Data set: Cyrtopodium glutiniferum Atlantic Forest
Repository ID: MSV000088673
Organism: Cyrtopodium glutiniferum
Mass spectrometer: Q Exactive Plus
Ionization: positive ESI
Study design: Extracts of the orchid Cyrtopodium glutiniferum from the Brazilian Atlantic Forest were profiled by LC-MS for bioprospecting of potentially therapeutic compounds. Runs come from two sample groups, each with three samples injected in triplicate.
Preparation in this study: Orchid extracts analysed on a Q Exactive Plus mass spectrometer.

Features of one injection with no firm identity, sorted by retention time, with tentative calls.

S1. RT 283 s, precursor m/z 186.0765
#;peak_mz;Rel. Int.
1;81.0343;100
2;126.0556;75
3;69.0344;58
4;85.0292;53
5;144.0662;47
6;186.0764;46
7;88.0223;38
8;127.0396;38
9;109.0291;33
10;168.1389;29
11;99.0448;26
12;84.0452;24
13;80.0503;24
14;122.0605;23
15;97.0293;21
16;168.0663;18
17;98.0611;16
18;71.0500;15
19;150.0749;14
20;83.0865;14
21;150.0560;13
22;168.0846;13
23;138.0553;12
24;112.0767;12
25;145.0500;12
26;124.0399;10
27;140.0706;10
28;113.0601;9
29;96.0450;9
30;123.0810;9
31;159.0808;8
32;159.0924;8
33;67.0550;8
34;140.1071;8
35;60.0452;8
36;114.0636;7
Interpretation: Neutral losses: H2O to 168.0663, C2H2O to 144.0662, C2H4O2 to 126.0556, CH2O2 + H2O to 122.0605. By mass alone: 168.0663 C8H10NO3+, 145.0500 C6H9O4+, 144.0662 C6H10NO3+, 138.0553 C7H8NO2+, 127.0396 C6H7O3+, 126.0556 C6H8NO2+, 124.0399 C6H6NO2+, 123.0810 C8H11O+, 122.0605 C7H8NO+, 113.0601 C6H9O2+, 112.0767 C6H10NO+, 109.0291 C6H5O2+, 99.0448 C5H7O2+, 97.0293 C5H5O2+, 96.0450 C5H6NO+, 85.0292 C4H5O2+, 84.0452 C4H6NO+, 81.0343 C5H5O+, 80.0503 C5H6N+, 67.0550 C5H7+. Commonly read as 84.0452 (glutamate or glutamine fragment), though other structures fit.

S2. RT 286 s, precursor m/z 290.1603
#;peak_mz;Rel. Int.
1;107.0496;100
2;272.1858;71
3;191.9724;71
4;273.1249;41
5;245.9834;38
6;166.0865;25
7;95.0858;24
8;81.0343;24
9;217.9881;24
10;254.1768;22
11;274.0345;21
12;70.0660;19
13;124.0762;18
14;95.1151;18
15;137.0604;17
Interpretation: Ion formula probably C13H24NO6+. Another ion of the same compound would help confirm this. Much of the strong signal is not assigned to this ion.

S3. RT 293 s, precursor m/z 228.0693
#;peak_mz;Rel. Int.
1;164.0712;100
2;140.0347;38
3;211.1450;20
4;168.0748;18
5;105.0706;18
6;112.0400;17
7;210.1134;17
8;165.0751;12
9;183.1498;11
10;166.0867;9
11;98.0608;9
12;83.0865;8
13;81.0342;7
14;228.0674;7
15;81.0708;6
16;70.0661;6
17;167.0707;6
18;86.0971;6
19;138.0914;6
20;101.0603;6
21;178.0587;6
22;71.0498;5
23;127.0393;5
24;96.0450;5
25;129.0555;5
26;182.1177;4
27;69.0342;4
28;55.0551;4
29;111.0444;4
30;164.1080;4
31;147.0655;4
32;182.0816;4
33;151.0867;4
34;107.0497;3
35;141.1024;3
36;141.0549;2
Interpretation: Formula candidates: C10H14NO3S+ 0.75. Top candidate: [M+H]+ of C10H13NO3S. Under C10H14NO3S+: fragment formulas: 167.0707 C9H11O3+, 166.0867 C9H12NO2+, 164.0712 C9H10NO2+, 140.0347 C6H6NO3+, 138.0914 C8H12NO+, 129.0555 C6H9O3+, 127.0393 C6H7O3+, 112.0400 C5H6NO2+, 111.0444 C6H7O2+, 105.0706 C8H9+, 101.0603 C5H9O2+, 98.0608 C5H8NO+, 96.0450 C5H6NO+, 83.0865 C6H11+, 81.0708 C6H9+, 81.0342 C5H5O+, 71.0498 C4H7O+, 70.0661 C4H8N+, 69.0342 C4H5O+, 55.0551 C4H7+.

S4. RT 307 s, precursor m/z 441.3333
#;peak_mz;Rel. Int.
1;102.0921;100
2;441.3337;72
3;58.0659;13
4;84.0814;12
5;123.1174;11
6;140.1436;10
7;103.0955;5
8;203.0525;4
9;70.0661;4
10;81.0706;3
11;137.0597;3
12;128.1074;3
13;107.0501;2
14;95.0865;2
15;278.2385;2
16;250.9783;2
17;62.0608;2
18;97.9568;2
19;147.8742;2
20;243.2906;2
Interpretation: Likely formula C24H44N2O5 ([M+H]+, ion C24H45N2O5+).
Ranked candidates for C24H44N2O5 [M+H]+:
CC1(C)CC(OC(=O)CCC(=O)OC2CC(C)(C)N(CCO)C(C)(C)C2)CC(C)(C)N1 (in silico), p=0.16
none of these, p=0.84
Peak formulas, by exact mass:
441.3337 C24H45N2O5+ (precursor)
140.1436 C9H18N+
123.1174 C9H15+
102.0921 C5H12NO+
84.0814 C5H10N+
58.0659 C3H8N+

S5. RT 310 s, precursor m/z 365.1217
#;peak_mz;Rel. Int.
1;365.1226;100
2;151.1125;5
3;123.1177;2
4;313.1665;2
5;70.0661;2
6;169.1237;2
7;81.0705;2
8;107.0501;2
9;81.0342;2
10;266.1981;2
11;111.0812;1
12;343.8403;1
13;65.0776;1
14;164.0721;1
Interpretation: By mass alone: 151.1125 C10H15O+, 123.1177 C9H15+, 111.0812 C7H11O+, 107.0501 C7H7O+, 81.0705 C6H9+, 81.0342 C5H5O+.

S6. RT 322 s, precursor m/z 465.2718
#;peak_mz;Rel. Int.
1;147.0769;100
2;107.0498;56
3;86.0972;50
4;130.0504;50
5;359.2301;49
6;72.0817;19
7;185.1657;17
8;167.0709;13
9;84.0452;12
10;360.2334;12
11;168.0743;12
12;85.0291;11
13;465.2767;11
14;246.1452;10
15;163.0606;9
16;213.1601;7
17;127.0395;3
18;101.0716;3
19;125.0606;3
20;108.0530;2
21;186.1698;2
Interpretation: By mass alone: 147.0769 C5H11N2O3+, 130.0504 C5H8NO3+, 107.0498 C7H7O+, 86.0972 C5H12N+, 85.0291 C4H5O2+, 84.0452 C4H6NO+. Commonly read as 86.0972 (leucine or isoleucine immonium), though other structures fit. Formula candidates: C23H37N4O6+ 0.21.

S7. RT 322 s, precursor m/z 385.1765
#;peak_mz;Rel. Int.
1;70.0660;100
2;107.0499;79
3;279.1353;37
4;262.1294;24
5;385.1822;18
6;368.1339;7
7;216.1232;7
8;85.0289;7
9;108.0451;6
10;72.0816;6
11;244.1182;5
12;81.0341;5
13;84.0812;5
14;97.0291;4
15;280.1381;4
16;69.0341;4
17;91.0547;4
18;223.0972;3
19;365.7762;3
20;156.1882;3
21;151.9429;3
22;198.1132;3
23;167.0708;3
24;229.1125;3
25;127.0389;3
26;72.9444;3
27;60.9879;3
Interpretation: Likely formula C21H24N2O5 ([M+H]+, ion C21H25N2O5+).
Peak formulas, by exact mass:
385.1822 C21H25N2O5+ (precursor)
279.1353 C14H19N2O4+
108.0451 C6H6NO+
107.0499 C7H7O+
97.0291 C5H5O2+
85.0289 C4H5O2+
84.0812 C5H10N+
81.0341 C5H5O+
72.0816 C4H10N+
70.0660 C4H8N+

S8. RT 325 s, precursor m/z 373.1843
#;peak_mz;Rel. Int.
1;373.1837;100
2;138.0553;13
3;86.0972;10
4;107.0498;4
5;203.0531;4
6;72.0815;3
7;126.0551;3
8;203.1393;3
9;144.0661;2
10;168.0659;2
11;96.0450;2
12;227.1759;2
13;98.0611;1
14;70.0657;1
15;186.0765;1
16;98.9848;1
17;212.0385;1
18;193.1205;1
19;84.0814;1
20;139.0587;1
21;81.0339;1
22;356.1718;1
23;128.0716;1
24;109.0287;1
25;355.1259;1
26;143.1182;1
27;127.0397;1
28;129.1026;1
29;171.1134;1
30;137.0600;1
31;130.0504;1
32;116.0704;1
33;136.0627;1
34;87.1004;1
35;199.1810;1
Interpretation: By mass alone: 144.0661 C6H10NO3+, 143.1182 C7H15N2O+, 138.0553 C7H8NO2+, 128.0716 C6H10NO2+, 127.0397 C6H7O3+, 109.0287 C6H5O2+, 107.0498 C7H7O+, 96.0450 C5H6NO+, 86.0972 C5H12N+, 84.0814 C5H10N+, 81.0339 C5H5O+, 72.0815 C4H10N+, 70.0657 C4H8N+. Commonly read as 86.0972 (leucine or isoleucine immonium), though other structures fit.
